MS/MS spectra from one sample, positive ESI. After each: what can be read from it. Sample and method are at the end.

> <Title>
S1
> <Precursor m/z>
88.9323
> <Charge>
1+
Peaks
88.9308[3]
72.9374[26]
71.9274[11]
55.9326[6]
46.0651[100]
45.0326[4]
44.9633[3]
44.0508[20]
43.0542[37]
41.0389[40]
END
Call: Likely iron adduct ion: FeHO2+.

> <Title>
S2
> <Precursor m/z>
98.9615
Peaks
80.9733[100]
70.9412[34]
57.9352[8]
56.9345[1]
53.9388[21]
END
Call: Reads as inorganic or metal-containing ion.

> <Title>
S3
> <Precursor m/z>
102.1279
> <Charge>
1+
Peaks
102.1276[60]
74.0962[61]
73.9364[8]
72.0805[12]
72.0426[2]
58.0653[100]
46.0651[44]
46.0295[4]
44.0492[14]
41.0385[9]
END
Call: Likely Triethylamine, CCN(CC)CC (C6H15N, [M+H]+). Class: Organonitrogen compounds.
Chance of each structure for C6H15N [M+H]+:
- Triethylamine, CCN(CC)CC 80%
- something else 20%
Peak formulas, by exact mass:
- m/z 41.0385 C3H5+
- m/z 44.0492 C2H6N+
- m/z 46.0651 C2H8N+
- m/z 58.0653 C3H8N+
- m/z 72.0805 C4H10N+
- m/z 74.0962 C4H12N+
- m/z 102.1276 precursor

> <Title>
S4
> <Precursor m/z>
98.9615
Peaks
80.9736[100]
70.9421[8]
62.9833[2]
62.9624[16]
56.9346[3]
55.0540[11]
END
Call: Reads as inorganic or metal-containing ion.

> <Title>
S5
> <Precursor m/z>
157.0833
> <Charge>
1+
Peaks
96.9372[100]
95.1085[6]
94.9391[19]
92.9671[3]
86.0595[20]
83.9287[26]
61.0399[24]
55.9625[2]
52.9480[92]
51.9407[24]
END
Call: Reads as inorganic or metal-containing ion.

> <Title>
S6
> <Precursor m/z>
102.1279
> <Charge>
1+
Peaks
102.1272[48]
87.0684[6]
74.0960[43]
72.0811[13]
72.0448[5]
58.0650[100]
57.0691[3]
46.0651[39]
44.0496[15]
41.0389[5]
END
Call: Likely Triethylamine, CCN(CC)CC (C6H15N, [M+H]+). Class: Organonitrogen compounds.
Chance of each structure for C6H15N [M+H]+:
- Triethylamine, CCN(CC)CC 80%
- something else 20%
Peak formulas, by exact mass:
- m/z 41.0389 C3H5+
- m/z 44.0496 C2H6N+
- m/z 46.0651 C2H8N+
- m/z 58.0650 C3H8N+
- m/z 72.0811 C4H10N+
- m/z 74.0960 C4H12N+
- m/z 102.1272 precursor

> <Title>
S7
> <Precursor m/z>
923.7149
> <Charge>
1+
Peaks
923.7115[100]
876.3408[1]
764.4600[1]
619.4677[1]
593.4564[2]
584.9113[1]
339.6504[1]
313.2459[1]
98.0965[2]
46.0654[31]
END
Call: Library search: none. No confident formula. Low-mass fragments fit 98.0965 C6H12N+, 46.0654 C2H8N+.

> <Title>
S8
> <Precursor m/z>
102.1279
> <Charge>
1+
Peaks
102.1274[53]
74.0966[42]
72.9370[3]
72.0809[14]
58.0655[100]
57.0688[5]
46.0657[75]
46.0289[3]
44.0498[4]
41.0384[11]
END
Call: Likely Triethylamine, CCN(CC)CC (C6H15N, [M+H]+). Class: Organonitrogen compounds.
Chance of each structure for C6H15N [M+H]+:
- Triethylamine, CCN(CC)CC 80%
- something else 20%
Peak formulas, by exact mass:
- m/z 41.0384 C3H5+
- m/z 44.0498 C2H6N+
- m/z 46.0657 C2H8N+
- m/z 57.0688 C4H9+
- m/z 58.0655 C3H8N+
- m/z 72.0809 C4H10N+
- m/z 74.0966 C4H12N+
- m/z 102.1274 precursor

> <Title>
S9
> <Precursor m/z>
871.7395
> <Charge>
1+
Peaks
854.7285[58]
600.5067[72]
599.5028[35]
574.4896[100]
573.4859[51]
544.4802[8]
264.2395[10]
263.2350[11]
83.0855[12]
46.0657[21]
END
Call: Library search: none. No confident formula. Low-mass fragments fit 83.0855 C6H11+, 46.0657 C2H8N+.

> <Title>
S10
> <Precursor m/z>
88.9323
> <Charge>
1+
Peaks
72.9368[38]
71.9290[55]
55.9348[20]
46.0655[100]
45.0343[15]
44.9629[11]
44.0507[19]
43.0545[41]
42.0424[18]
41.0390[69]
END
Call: Likely iron adduct ion: FeHO2+.

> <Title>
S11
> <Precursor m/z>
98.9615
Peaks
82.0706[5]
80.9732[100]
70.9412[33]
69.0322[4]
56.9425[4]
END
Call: Reads as inorganic or metal-containing ion. A better scan would help confirm this.

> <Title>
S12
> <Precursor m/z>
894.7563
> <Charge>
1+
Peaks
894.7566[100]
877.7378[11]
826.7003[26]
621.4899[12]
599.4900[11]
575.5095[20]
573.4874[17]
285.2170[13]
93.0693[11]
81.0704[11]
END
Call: Ion formula C57H100NO6+; adduct and structure open.

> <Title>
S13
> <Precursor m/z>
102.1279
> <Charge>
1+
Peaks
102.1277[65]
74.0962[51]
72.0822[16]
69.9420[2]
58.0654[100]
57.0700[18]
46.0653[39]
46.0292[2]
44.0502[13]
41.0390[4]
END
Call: Likely Triethylamine, CCN(CC)CC (C6H15N, [M+H]+). Class: Organonitrogen compounds.
Chance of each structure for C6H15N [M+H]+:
- Triethylamine, CCN(CC)CC 80%
- something else 20%
Peak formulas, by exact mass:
- m/z 41.0390 C3H5+
- m/z 44.0502 C2H6N+
- m/z 46.0653 C2H8N+
- m/z 57.0700 C4H9+
- m/z 58.0654 C3H8N+
- m/z 74.0962 C4H12N+
- m/z 102.1277 precursor

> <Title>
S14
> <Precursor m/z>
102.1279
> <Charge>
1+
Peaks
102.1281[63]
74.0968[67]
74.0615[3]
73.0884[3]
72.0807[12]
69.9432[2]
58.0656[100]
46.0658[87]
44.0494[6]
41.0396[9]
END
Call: Likely Triethylamine, CCN(CC)CC (C6H15N, [M+H]+). Class: Organonitrogen compounds.
Chance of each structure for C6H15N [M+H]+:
- Triethylamine, CCN(CC)CC 80%
- something else 20%
Peak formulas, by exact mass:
- m/z 44.0494 C2H6N+
- m/z 46.0658 C2H8N+
- m/z 58.0656 C3H8N+
- m/z 72.0807 C4H10N+
- m/z 74.0968 C4H12N+
- m/z 102.1281 precursor

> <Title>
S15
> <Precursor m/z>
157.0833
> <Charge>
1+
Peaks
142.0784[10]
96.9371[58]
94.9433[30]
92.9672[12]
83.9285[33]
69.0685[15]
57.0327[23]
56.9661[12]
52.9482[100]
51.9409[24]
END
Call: Reads as inorganic or metal-containing ion.

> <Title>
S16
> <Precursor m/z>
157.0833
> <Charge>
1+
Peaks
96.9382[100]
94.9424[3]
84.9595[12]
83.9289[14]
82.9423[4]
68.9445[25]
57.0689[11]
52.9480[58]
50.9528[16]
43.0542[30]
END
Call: Reads as inorganic or metal-containing ion.

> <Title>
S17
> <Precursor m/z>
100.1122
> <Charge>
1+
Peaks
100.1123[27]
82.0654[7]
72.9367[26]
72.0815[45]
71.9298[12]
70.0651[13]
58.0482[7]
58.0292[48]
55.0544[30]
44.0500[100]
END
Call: Ion formula probably C6H14N+. The call may need more than this one scan.
Chance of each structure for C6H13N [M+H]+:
- CC1CCCCN1 9%
- Cyclohexylamine, NC1CCCCC1 5%
- something else 86%
Peak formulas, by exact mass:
- m/z 44.0500 C2H6N+
- m/z 55.0544 C4H7+
- m/z 70.0651 C4H8N+
- m/z 72.0815 C4H10N+
- m/z 100.1123 precursor

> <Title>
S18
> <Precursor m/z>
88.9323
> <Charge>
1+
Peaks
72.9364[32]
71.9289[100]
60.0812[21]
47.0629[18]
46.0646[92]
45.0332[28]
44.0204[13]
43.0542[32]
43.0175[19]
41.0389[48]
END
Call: Likely iron adduct ion: FeHO2+.

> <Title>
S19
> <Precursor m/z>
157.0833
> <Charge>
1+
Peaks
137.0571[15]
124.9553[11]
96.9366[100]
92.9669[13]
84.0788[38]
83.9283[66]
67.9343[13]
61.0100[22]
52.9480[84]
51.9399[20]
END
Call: Reads as inorganic or metal-containing ion.

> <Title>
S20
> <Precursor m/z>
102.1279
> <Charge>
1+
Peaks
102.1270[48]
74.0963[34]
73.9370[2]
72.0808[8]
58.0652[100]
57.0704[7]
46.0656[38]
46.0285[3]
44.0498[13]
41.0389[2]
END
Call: Likely Triethylamine, CCN(CC)CC (C6H15N, [M+H]+). Class: Organonitrogen compounds.
Chance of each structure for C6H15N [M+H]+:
- Triethylamine, CCN(CC)CC 80%
- something else 20%
Peak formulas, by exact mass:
- m/z 44.0498 C2H6N+
- m/z 46.0656 C2H8N+
- m/z 57.0704 C4H9+
- m/z 58.0652 C3H8N+
- m/z 72.0808 C4H10N+
- m/z 74.0963 C4H12N+
- m/z 102.1270 precursor

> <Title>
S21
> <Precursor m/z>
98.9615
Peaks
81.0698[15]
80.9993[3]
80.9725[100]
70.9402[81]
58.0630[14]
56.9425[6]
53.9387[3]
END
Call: Reads as inorganic or metal-containing ion.

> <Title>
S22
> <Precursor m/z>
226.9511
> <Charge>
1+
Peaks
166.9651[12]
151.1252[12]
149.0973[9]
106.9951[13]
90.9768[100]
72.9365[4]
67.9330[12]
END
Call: Reads as inorganic or metal-containing ion.

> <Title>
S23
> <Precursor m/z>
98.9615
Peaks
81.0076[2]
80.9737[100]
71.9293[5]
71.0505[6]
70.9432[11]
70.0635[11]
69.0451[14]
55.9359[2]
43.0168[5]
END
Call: Reads as inorganic or metal-containing ion.

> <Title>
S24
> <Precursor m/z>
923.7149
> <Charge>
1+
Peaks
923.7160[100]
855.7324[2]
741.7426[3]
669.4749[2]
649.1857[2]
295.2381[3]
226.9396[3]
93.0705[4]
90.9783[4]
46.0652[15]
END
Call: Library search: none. No confident formula. Low-mass fragments fit 93.0705 C7H9+, 46.0652 C2H8N+.

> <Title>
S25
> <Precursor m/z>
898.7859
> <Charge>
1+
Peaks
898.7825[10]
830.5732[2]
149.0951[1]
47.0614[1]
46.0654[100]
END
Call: Ion formula probably C57H104NO6+.

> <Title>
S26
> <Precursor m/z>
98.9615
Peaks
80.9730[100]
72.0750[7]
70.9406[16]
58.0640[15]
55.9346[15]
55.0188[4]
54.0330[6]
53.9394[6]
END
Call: Reads as inorganic or metal-containing ion.

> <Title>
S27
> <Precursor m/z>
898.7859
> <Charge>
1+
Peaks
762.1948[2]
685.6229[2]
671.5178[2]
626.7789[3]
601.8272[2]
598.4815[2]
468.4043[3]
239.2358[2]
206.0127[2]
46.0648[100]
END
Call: Ion formula probably C57H104NO6+. Class: Glycerolipids.

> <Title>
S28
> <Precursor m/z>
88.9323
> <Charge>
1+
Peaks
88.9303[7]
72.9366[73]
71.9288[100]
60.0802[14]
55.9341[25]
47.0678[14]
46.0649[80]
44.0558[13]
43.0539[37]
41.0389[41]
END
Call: Likely iron adduct ion: FeHO2+.

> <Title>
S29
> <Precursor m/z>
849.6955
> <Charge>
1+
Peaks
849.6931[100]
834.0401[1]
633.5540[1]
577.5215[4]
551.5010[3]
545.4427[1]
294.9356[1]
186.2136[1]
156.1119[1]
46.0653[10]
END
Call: Ion formula C53H94NaO6+; adduct and structure open. Another ion of the same compound would help confirm this.

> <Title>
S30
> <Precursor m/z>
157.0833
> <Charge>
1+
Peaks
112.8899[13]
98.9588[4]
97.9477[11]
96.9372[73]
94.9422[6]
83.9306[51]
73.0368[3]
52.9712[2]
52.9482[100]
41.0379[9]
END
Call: Reads as inorganic or metal-containing ion.

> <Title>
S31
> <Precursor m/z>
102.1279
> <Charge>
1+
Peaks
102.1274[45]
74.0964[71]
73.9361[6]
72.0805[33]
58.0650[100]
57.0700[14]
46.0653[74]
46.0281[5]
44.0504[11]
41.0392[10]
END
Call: Likely Triethylamine, CCN(CC)CC (C6H15N, [M+H]+). Class: Organonitrogen compounds.
Chance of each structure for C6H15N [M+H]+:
- Triethylamine, CCN(CC)CC 80%
- something else 20%
Peak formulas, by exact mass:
- m/z 41.0392 C3H5+
- m/z 46.0653 C2H8N+
- m/z 57.0700 C4H9+
- m/z 58.0650 C3H8N+
- m/z 72.0805 C4H10N+
- m/z 74.0964 C4H12N+
- m/z 102.1274 precursor

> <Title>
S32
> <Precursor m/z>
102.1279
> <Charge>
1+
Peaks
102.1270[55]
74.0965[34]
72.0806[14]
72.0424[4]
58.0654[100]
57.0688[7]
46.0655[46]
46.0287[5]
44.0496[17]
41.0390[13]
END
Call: Likely Triethylamine, CCN(CC)CC (C6H15N, [M+H]+). Class: Organonitrogen compounds.
Chance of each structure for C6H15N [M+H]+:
- Triethylamine, CCN(CC)CC 80%
- something else 20%
Peak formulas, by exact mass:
- m/z 41.0390 C3H5+
- m/z 44.0496 C2H6N+
- m/z 46.0655 C2H8N+
- m/z 57.0688 C4H9+
- m/z 58.0654 C3H8N+
- m/z 72.0806 C4H10N+
- m/z 74.0965 C4H12N+
- m/z 102.1270 precursor

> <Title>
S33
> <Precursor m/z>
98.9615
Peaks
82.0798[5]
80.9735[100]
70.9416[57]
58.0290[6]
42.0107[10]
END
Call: Reads as inorganic or metal-containing ion.

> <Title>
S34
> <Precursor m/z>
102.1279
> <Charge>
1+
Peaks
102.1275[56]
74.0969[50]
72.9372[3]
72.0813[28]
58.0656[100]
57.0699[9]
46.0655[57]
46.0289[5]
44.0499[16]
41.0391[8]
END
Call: Likely Triethylamine, CCN(CC)CC (C6H15N, [M+H]+). Class: Organonitrogen compounds.
Chance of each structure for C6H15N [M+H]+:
- Triethylamine, CCN(CC)CC 80%
- something else 20%
Peak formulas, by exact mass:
- m/z 41.0391 C3H5+
- m/z 44.0499 C2H6N+
- m/z 46.0655 C2H8N+
- m/z 57.0699 C4H9+
- m/z 58.0656 C3H8N+
- m/z 72.0813 C4H10N+
- m/z 74.0969 C4H12N+
- m/z 102.1275 precursor

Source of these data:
Organism or sample type: Homo sapiens
MS platform: 6545 Q-TOF LC/MS
Title: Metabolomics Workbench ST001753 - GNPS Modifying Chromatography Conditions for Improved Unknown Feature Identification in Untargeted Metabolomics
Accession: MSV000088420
